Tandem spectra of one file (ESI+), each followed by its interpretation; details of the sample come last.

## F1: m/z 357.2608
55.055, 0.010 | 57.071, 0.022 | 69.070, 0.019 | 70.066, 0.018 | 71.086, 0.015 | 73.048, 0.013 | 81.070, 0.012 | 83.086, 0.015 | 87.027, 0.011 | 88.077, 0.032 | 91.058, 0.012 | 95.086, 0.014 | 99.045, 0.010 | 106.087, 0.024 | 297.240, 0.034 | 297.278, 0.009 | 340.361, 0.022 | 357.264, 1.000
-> Low-mass fragments fit 106.087 C4H12NO2+, 99.045 C5H7O2+, 95.086 C7H11+, 88.077 C4H10NO+, 83.086 C6H11+, 81.070 C6H9+, 71.086 C5H11+, 70.066 C4H8N+, 69.070 C5H9+, 57.071 C4H9+, 55.055 C4H7+. Often a marker: 70.066 (proline immonium); isomers are possible.

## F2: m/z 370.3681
55.055, 0.035 | 57.071, 0.091 [C4H9+] | 67.055, 0.055 [C5H7+] | 69.071, 0.076 [C5H9+] | 71.086, 0.063 [C5H11+] | 73.048, 0.035 | 81.071, 0.094 [C6H9+] | 83.086, 0.058 [C6H11+] | 85.102, 0.039 | 91.058, 0.054 | 95.086, 0.087 [C7H11+] | 97.101, 0.043 [C7H13+] | 109.102, 0.049 [C8H13+] | 266.281, 0.041 | 285.010, 0.050 | 311.296, 1.000 [C20H39O2+ (C3H9N lost)] | 312.295, 0.115 | 370.367, 0.105 [C23H48NO2+ (precursor)]
-> [M]+ of C23H48NO2; probably Choline stearate, CCCCCCCCCCCCCCCCCC(=O)OCC[N+](C)(C)C or a near isomer. Class: Organonitrogen compounds.
Ranked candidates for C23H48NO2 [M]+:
  Choline stearate, CCCCCCCCCCCCCCCCCC(=O)OCC[N+](C)(C)C 74%
  other 26%

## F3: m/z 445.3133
57.070, 0.031 | 71.086, 0.027 | 73.047, 0.040 | 81.071, 0.036 | 85.029, 1.000 [C4H5O2+] | 91.058, 0.047 | 95.086, 0.028 | 167.054, 0.028 | 341.272, 0.079 | 359.025, 0.026 | 445.316, 0.886 [C22H46NaO7+ (precursor)]
-> [M+Na]+ of C22H46O7; a weak lead is CCCCCCCCCCOCCOCCOCCOCCOCCOCCO or something close to it. Class: Organooxygen compounds. Another ion of the same compound would help confirm this.

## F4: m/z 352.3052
57.070, 0.323 [C4H9+] | 69.070, 0.035 | 71.086, 0.318 [C5H11+] | 73.065, 0.044 [C4H9O+] | 81.070, 0.030 | 83.086, 0.044 [C6H11+] | 85.101, 0.298 [C6H13+] | 89.060, 1.000 | 95.086, 0.029 | 107.070, 0.044 [C4H11O3+] | 133.086, 0.256 | 151.096, 0.034 | 177.112, 0.038 | 195.123, 0.103 [C8H19O5+ (C10H23N lost)] | 239.199, 0.048 | 295.259, 0.091 | 296.245, 0.168 | 335.281, 0.030
-> [M+NH4]+ of C18H38O5; a weak lead is 2-[2-[2-(2-decoxyethoxy)ethoxy]ethoxy]ethanol, CCCCCCCCCCOCCOCCOCCOCCO or something close to it. Class: Organooxygen compounds.
Ranked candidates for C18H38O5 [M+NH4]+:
  2-[2-[2-(2-decoxyethoxy)ethoxy]ethoxy]ethanol, CCCCCCCCCCOCCOCCOCCOCCO 56%
  2-[2-[2-[2-(8-methylnonoxy)ethoxy]ethoxy]ethoxy]ethanol, CC(C)CCCCCCCOCCOCCOCCOCCO 8%
  other 36%

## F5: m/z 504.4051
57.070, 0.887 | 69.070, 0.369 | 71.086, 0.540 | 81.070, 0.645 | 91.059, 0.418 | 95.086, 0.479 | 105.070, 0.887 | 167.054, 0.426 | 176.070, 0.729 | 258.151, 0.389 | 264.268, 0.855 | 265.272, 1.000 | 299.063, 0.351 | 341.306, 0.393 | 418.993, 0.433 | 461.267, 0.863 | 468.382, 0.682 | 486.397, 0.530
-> Losses from the precursor: H2O to 486.397. Low-mass fragments fit 105.070 C8H9+, 95.086 C7H11+, 81.070 C6H9+, 71.086 C5H11+, 69.070 C5H9+, 57.070 C4H9+.

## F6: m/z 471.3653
55.055, 0.009 [C4H7+] | 57.071, 0.031 [C4H9+] | 59.050, 0.036 [C3H7O+] | 71.086, 0.033 [C5H11+] | 83.086, 0.011 [C6H11+] | 85.029, 0.008 [C4H5O2+] | 88.076, 0.008 | 89.060, 0.018 | 95.086, 0.011 [C7H11+] | 97.101, 0.007 [C7H13+] | 109.102, 0.009 [C8H13+] | 117.838, 0.011 | 171.063, 0.009 [C6H12NaO4+] | 226.217, 0.038 | 227.219, 0.041 | 262.255, 0.010 | 301.033, 0.014 | 471.365, 1.000 [C25H52NaO6+ (precursor)]
-> Likely formula C25H52O6 ([M+Na]+, ion C25H52NaO6+). Class: Organooxygen compounds. Another ion of the same compound would help confirm this.

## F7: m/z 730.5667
55.055, 0.023 | 57.034, 0.077 [C3H5O+] | 57.070, 0.721 [C4H9+] | 59.050, 0.644 [C3H7O+] | 69.070, 0.050 [C5H9+] | 71.086, 1.000 [C5H11+] | 72.089, 0.025 | 83.086, 0.037 | 86.097, 0.027 | 89.060, 0.097 [C4H9O2+] | 97.102, 0.039 | 111.117, 0.020 | 113.133, 0.037 | 117.091, 0.125 [C6H13O2+] | 133.086, 0.027 | 184.073, 0.118
-> Likely formula C37H76O12 ([M+NH4]+, ion C37H80NO12+). Class: Organooxygen compounds.
Ranked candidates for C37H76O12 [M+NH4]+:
  CCCCCCCCOCC(C)OCC(C)OCC(C)OCC(C)OCC(C)OCC(C)OCC(C)OCCOCCOCCOCCO (in silico) 13%
  other 87%

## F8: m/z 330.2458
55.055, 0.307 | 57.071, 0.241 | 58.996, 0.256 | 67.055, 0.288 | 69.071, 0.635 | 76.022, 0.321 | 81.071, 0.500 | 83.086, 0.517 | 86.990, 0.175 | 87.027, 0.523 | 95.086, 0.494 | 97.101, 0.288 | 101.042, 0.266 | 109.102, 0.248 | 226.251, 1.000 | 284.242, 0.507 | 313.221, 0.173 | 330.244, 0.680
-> Losses from the precursor: NH3 to 313.221, CH2O2 to 284.242. Low-mass fragments fit 109.102 C8H13+, 97.101 C7H13+, 95.086 C7H11+, 83.086 C6H11+, 81.071 C6H9+, 69.071 C5H9+, 67.055 C5H7+, 57.071 C4H9+, 55.055 C4H7+.

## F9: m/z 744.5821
55.055, 0.033 | 57.034, 0.088 [C3H5O+] | 57.071, 0.717 [C4H9+] | 59.050, 0.808 [C3H7O+] | 69.070, 0.048 [C5H9+] | 71.086, 1.000 [C5H11+] | 72.089, 0.024 | 83.086, 0.035 | 89.060, 0.081 [C4H9O2+] | 97.101, 0.045 [C7H13+] | 101.097, 0.028 | 113.133, 0.037 | 115.075, 0.021 | 117.092, 0.117 [C6H13O2+] | 133.086, 0.041 [C6H13O3+] | 184.073, 0.029
-> Best ion formula, uncertain: C38H82NO12+.

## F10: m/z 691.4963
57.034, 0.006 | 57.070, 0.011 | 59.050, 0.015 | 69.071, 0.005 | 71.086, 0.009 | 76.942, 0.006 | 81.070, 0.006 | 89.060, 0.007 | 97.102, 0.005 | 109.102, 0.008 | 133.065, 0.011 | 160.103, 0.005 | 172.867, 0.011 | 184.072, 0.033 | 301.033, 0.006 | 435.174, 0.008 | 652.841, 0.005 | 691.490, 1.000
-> Low-mass fragments fit 109.102 C8H13+, 97.102 C7H13+, 89.060 C4H9O2+, 81.070 C6H9+, 71.086 C5H11+, 59.050 C3H7O+, 57.070 C4H9+, 57.034 C3H5O+. Often a marker: 89.060 (polyethylene glycol unit); isomers are possible.

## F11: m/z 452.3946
55.055, 0.045 [C4H7+] | 57.034, 0.056 [C3H5O+] | 57.071, 0.741 [C4H9+] | 59.050, 0.583 [C3H7O+] | 67.055, 0.040 | 69.070, 0.082 [C5H9+] | 71.086, 1.000 [C5H11+] | 73.066, 0.157 [C4H9O+] | 74.097, 0.055 | 81.070, 0.038 | 83.086, 0.048 [C6H11+] | 89.060, 0.083 | 95.086, 0.044 [C7H11+] | 97.101, 0.058 [C7H13+] | 117.092, 0.104 [C6H13O2+] | 280.297, 0.060 | 322.351, 0.070 | 354.332, 0.046
-> [M+NH4]+ of C24H50O6; a weak lead is CCCCCCCCCCCCCCOCCOCCOCCOCCOCCO or something close to it. Class: Organooxygen compounds.
Ranked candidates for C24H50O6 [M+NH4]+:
  CCCCCCCCCCCCCCOCCOCCOCCOCCOCCO 35%
  other 65%

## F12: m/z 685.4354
55.055, 0.032 | 57.034, 0.070 [C3H5O+] | 57.070, 0.717 [C4H9+] | 59.050, 0.632 [C3H7O+] | 69.070, 0.052 [C5H9+] | 71.086, 1.000 [C5H11+] | 83.086, 0.031 | 89.060, 0.092 | 97.102, 0.042 [C7H13+] | 101.097, 0.025 | 111.117, 0.023 | 113.133, 0.037 | 117.091, 0.129 | 119.086, 0.032 | 133.086, 0.047 | 184.073, 0.024 | 685.439, 0.472 [C42H63NaO4P+ (precursor)]
-> [M+Na]+ of C42H63O4P, probably Tris(2,4-di-tert-butylphenyl)phosphate, CC(C)(C)c1ccc(OP(=O)(Oc2ccc(C(C)(C)C)cc2C(C)(C)C)Oc2ccc(C(C)(C)C)cc2C(C)(C)C)c(C(C)(C)C)c1. Class: Organic phosphoric acids and derivatives. Another ion of the same compound would help confirm this.

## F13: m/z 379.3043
55.055, 0.047 [C4H7+] | 57.071, 0.348 [C4H9+] | 69.070, 0.040 | 71.086, 0.360 [C5H11+] | 73.066, 0.060 [C4H9O+] | 81.070, 0.022 | 83.086, 0.053 [C6H11+] | 85.102, 0.294 [C6H13+] | 87.045, 0.025 | 89.060, 1.000 [C4H9O2+] | 95.086, 0.028 | 97.101, 0.023 | 130.085, 0.026 | 133.086, 0.221 [C6H13O3+] | 267.231, 0.031 | 301.033, 0.023 | 323.289, 0.050
-> [M+H]+ of C20H42O6; a weak lead is 2-[2-[2-[2-(2-decoxyethoxy)ethoxy]ethoxy]ethoxy]ethanol, CCCCCCCCCCOCCOCCOCCOCCOCCO or something close to it. Class: Organooxygen compounds.
Ranked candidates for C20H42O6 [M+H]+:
  2-[2-[2-[2-(2-decoxyethoxy)ethoxy]ethoxy]ethoxy]ethanol, CCCCCCCCCCOCCOCCOCCOCCOCCO 61%
  CCCCCCC(C)CCOCCOCCOCCOCCOCCO 3%
  other 36%

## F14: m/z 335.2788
55.055, 0.065 [C4H7+] | 57.070, 0.405 [C4H9+] | 67.055, 0.076 [C5H7+] | 69.070, 0.118 [C5H9+] | 71.086, 0.386 [C5H11+] | 73.066, 0.041 [C4H9O+] | 81.070, 0.130 [C6H9+] | 83.086, 0.131 [C6H11+] | 85.101, 0.328 [C6H13+] | 89.060, 1.000 | 95.086, 0.117 [C7H11+] | 97.102, 0.070 [C7H13+] | 109.102, 0.082 [C8H13+] | 121.101, 0.038 | 123.117, 0.041 [C9H15+] | 133.086, 0.215 | 195.124, 0.044 [C8H19O5+ (C10H20 lost)] | 319.301, 0.051
-> [M+H]+ of C18H38O5; a weak lead is 2-[2-[2-(2-decoxyethoxy)ethoxy]ethoxy]ethanol, CCCCCCCCCCOCCOCCOCCOCCO or something close to it. Class: Organooxygen compounds.
Ranked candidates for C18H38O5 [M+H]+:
  2-[2-[2-(2-decoxyethoxy)ethoxy]ethoxy]ethanol, CCCCCCCCCCOCCOCCOCCOCCO 66%
  other 34%

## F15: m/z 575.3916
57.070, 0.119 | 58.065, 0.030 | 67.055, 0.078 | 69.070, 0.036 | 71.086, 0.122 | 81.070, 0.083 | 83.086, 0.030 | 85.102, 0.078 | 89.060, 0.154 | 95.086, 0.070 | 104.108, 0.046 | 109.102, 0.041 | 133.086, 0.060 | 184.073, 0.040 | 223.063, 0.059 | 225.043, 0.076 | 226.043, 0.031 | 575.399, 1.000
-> Low-mass fragments fit 109.102 C8H13+, 104.108 C5H14NO+, 95.086 C7H11+, 89.060 C4H9O2+, 85.102 C6H13+, 83.086 C6H11+, 81.070 C6H9+, 71.086 C5H11+, 69.070 C5H9+, 67.055 C5H7+, 58.065 C3H8N+, 57.070 C4H9+. Often a marker: 104.108 (choline), 89.060 (polyethylene glycol unit); isomers are possible.

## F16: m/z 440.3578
55.055, 0.032 | 57.070, 0.354 [C4H9+] | 59.050, 0.031 | 69.070, 0.045 [C5H9+] | 71.086, 0.315 [C5H11+] | 73.066, 0.065 [C4H9O+] | 81.070, 0.023 | 83.086, 0.050 [C6H11+] | 85.029, 0.025 | 85.101, 0.270 [C6H13+] | 87.045, 0.024 | 89.061, 1.000 [C4H9O2+] | 95.086, 0.034 | 97.102, 0.033 | 104.108, 0.050 | 130.087, 0.038 | 133.086, 0.341 [C6H13O3+] | 177.113, 0.060 [C8H17O4+]
-> [M+NH4]+ of C22H46O7; a weak lead is CCCCCCCCCCOCCOCCOCCOCCOCCOCCO or something close to it. Class: Organooxygen compounds.
Ranked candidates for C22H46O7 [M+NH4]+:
  CCCCCCCCCCOCCOCCOCCOCCOCCOCCO 61%
  CC(C)CCCCCCCOCCOCCOCCOCCOCCOCCO 6%
  other 33%

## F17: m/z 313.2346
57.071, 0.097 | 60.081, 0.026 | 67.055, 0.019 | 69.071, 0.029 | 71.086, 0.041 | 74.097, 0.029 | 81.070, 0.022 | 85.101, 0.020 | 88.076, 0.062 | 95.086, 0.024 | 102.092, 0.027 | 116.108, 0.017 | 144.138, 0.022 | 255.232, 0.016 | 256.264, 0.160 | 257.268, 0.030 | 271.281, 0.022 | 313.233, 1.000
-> Low-mass fragments fit 102.092 C5H12NO+, 95.086 C7H11+, 88.076 C4H10NO+, 85.101 C6H13+, 81.070 C6H9+, 74.097 C4H12N+, 71.086 C5H11+, 69.071 C5H9+, 67.055 C5H7+, 60.081 C3H10N+, 57.071 C4H9+.

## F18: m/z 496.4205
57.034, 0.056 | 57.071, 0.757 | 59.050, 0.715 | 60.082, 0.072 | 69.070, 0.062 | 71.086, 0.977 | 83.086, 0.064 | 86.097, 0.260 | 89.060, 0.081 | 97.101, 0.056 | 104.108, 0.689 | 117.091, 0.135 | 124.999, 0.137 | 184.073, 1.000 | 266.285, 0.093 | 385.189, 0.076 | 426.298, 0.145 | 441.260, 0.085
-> Low-mass fragments fit 117.091 C6H13O2+, 104.108 C5H14NO+, 97.101 C7H13+, 89.060 C4H9O2+, 86.097 C5H12N+, 83.086 C6H11+, 71.086 C5H11+, 69.070 C5H9+, 60.082 C3H10N+, 59.050 C3H7O+, 57.071 C4H9+, 57.034 C3H5O+. Often a marker: 104.108 (choline); isomers are possible.

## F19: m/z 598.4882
55.055, 0.027 | 57.034, 0.077 [C3H5O+] | 57.070, 0.738 [C4H9+] | 59.050, 0.730 [C3H7O+] | 69.070, 0.044 [C5H9+] | 71.086, 1.000 [C5H11+] | 83.086, 0.039 | 97.102, 0.039 | 101.097, 0.026 | 103.076, 0.022 | 113.133, 0.049 [C8H17+] | 114.066, 0.028 | 117.091, 0.146 [C6H13O2+]
-> Likely formula C31H64O9 ([M+NH4]+, ion C31H68NO9+). Class: Organooxygen compounds.

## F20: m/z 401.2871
55.055, 0.008 [C4H7+] | 57.071, 0.012 [C4H9+] | 69.070, 0.009 [C5H9+] | 71.086, 0.005 [C5H11+] | 81.070, 0.006 [C6H9+] | 83.086, 0.007 [C6H11+] | 85.029, 0.041 [C4H5O2+] | 87.026, 0.007 | 95.086, 0.008 [C7H11+] | 97.102, 0.006 [C7H13+] | 109.100, 0.005 | 268.299, 0.022 | 289.099, 0.017 | 340.354, 0.006 | 345.163, 0.021 | 401.291, 1.000 [C20H42NaO6+ (precursor)]
-> [M+Na]+ of C20H42O6; a weak lead is 2-[2-[2-[2-(2-decoxyethoxy)ethoxy]ethoxy]ethoxy]ethanol, CCCCCCCCCCOCCOCCOCCOCCOCCO or something close to it. Class: Organooxygen compounds. Another ion of the same compound would help confirm this.

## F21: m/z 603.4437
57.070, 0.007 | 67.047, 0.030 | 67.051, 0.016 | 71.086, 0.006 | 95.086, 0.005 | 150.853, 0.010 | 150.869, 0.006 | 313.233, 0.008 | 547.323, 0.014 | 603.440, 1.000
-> Low-mass fragments fit 95.086 C7H11+, 71.086 C5H11+, 57.070 C4H9+.

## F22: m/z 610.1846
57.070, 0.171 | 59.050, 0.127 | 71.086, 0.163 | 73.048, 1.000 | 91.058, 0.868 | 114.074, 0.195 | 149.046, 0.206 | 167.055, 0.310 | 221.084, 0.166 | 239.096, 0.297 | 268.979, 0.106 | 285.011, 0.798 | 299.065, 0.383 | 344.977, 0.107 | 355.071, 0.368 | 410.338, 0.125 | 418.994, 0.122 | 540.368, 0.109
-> Reads as siloxane background ion.

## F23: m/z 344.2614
55.055, 0.355 [C4H7+] | 57.071, 0.239 [C4H9+] | 58.996, 0.272 [C2H3S+] | 67.055, 0.291 [C5H7+] | 69.070, 0.543 [C5H9+] | 71.086, 0.159 [C5H11+] | 76.022, 0.337 [C2H6NS+] | 81.071, 0.454 [C6H9+] | 83.086, 0.556 [C6H11+] | 86.991, 0.175 [C3H3OS+] | 87.027, 0.520 [C4H7S+] | 95.086, 0.501 [C7H11+] | 97.101, 0.304 [C7H13+] | 101.042, 0.244 [C5H9S+] | 109.102, 0.283 [C8H13+] | 240.267, 1.000 | 298.255, 0.547 | 344.263, 0.659 [C19H38NO2S+ (precursor)]
-> Likely formula C19H37NO2S ([M+H]+, ion C19H38NO2S+). Class: Carboxylic acids and derivatives.
Ranked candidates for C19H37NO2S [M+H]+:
  CCCCCCCCCCCCCCCC1NC(C(=O)O)CS1 (in silico) 21%
  other 79%

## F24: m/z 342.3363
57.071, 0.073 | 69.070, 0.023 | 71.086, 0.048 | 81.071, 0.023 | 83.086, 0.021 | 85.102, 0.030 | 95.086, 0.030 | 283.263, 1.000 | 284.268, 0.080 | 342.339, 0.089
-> Composition C21H44NO2+; not identified further.

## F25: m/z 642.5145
55.055, 0.024 | 57.034, 0.069 [C3H5O+] | 57.070, 0.768 [C4H9+] | 59.050, 0.719 [C3H7O+] | 69.070, 0.040 [C5H9+] | 71.086, 1.000 [C5H11+] | 72.089, 0.023 | 83.086, 0.033 | 89.060, 0.065 [C4H9O2+] | 97.102, 0.051 [C7H13+] | 101.097, 0.022 | 113.133, 0.046 [C8H17+] | 117.091, 0.128 [C6H13O2+]
-> Likely formula C33H68O10 ([M+NH4]+, ion C33H72NO10+). Class: Organooxygen compounds.
Ranked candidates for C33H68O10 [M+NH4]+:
  CCCCCCCCOCC(C)OCC(C)OCC(C)OCC(C)OCC(C)OCC(C)OCC(C)OCCOCCO (in silico) 15%
  other 85%

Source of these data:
Organism listed for the study: Rattus norvegicus
Acquired on: Thermo Q Exactive HF-X Orbitrap
Method: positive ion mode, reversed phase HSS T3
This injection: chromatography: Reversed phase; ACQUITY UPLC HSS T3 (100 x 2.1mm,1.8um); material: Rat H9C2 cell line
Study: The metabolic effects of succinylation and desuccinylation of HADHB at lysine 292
